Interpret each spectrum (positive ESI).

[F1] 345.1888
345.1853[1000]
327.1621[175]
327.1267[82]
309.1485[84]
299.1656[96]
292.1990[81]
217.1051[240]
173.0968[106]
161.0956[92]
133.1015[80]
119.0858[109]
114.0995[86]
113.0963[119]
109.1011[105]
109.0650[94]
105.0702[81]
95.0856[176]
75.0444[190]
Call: Fragments with one fitting formula: 133.1015 C10H13+, 119.0858 C9H11+, 113.0963 C7H13O+, 109.1011 C8H13+, 109.0650 C7H9O+, 105.0702 C8H9+, 95.0856 C7H11+, 75.0444 C3H7O2+. RT = 5.4 min

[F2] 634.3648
177.1125[51] (C8H17O4+)
171.1018[52] (C9H15O3+)
153.0912[60] (C9H13O2+)
147.0654[55] (C6H11O4+)
133.0861[215] (C6H13O3+)
131.0707[65] (C6H11O3+)
127.0755[1000] (C7H11O2+)
123.0804[52] (C8H11O+)
117.0546[112] (C5H9O3+)
113.0598[99] (C6H9O2+)
109.0651[63] (C7H9O+)
103.0391[523] (C4H7O3+)
99.0807[51] (C6H11O+)
99.0440[138] (C5H7O2+)
95.0494[55] (C6H7O+)
89.0598[301] (C4H9O2+)
87.0443[151] (C4H7O2+)
83.0495[66] (C5H7O+)
Call: C27H56NO15+; most likely C27H52O15 as [M+NH4]+. No structure assigned. This scan alone may not settle the call. Estimated probability 0.91. RT = 5.6 min

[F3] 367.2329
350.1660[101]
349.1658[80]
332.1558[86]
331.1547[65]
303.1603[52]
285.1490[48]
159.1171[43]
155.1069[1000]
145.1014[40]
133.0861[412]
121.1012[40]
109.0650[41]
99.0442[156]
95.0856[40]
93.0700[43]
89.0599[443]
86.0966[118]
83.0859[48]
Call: Fragments with one fitting formula: 155.1069 C9H15O2+, 133.0861 C6H13O3+, 99.0442 C5H7O2+, 89.0599 C4H9O2+, 86.0966 C5H12N+. RT = 5.6 min

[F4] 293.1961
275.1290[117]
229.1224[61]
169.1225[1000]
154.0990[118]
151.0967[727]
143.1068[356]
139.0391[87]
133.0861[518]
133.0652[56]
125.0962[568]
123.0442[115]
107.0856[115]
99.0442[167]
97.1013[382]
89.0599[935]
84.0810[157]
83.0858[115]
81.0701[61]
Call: Fragments with one fitting formula: 151.0967 C6H15O4+, 143.1068 C8H15O2+, 133.0861 C6H13O3+, 97.1013 C7H13+, 89.0599 C4H9O2+, 84.0810 C5H10N+, 83.0858 C6H11+, 81.0701 C6H9+. RT = 5.7 min

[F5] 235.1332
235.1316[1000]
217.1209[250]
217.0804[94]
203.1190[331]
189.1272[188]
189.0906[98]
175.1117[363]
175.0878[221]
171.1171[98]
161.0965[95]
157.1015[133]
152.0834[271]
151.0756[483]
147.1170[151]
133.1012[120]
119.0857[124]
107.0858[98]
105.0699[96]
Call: Losses from the precursor: CH2O2 to 189.1272, C2H6O to 189.0906, C2H4O2 to 175.1117, CH2O2 + H2O to 171.1171. Fragments with one fitting formula: 171.1171 C13H15+, 157.1015 C12H13+, 151.0756 C9H11O2+, 147.1170 C11H15+, 133.1012 C10H13+, 119.0857 C9H11+, 107.0858 C8H11+, 105.0699 C8H9+. RT = 5.8 min

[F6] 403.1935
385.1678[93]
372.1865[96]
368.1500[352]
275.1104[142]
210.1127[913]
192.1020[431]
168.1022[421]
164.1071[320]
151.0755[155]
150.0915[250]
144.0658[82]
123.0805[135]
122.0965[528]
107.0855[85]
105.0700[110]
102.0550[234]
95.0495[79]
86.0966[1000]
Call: Fragments with one fitting formula: 168.1022 C9H14NO2+, 164.1071 C10H14NO+, 151.0755 C9H11O2+, 150.0915 C9H12NO+, 144.0658 C6H10NO3+, 123.0805 C8H11O+, 122.0965 C8H12N+, 107.0855 C8H11+, 105.0700 C8H9+, 102.0550 C4H8NO2+, 95.0495 C6H7O+, 86.0966 C5H12N+. RT = 5.8 min

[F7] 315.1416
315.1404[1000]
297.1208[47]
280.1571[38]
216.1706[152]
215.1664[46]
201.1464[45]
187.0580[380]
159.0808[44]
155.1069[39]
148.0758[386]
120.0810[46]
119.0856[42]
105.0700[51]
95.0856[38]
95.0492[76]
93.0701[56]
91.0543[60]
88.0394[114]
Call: Fragments with one fitting formula: 155.1069 C9H15O2+, 120.0810 C8H10N+, 119.0856 C9H11+, 105.0700 C8H9+, 95.0856 C7H11+, 95.0492 C6H7O+, 93.0701 C7H9+, 91.0543 C7H7+, 88.0394 C3H6NO2+. RT = 5.8 min

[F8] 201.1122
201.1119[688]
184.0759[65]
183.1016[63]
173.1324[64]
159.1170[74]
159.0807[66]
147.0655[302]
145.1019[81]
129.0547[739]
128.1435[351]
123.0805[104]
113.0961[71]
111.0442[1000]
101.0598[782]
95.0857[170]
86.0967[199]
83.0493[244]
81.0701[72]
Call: The ion at 101.0598 would be the monomer if this is a proton-bound dimer. Fragments with one fitting formula: 147.0655 C6H11O4+, 129.0547 C6H9O3+, 123.0805 C8H11O+, 113.0961 C7H13O+, 111.0442 C6H7O2+, 101.0598 C5H9O2+, 95.0857 C7H11+, 83.0493 C5H7O+, 81.0701 C6H9+. RT = 5.9 min

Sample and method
Source given for the study: Ocean Environmental Samples
Instrument: Q Exactive
This injection: method: Q Exactive
Project: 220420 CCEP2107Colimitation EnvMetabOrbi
Tags: Ocean
Repository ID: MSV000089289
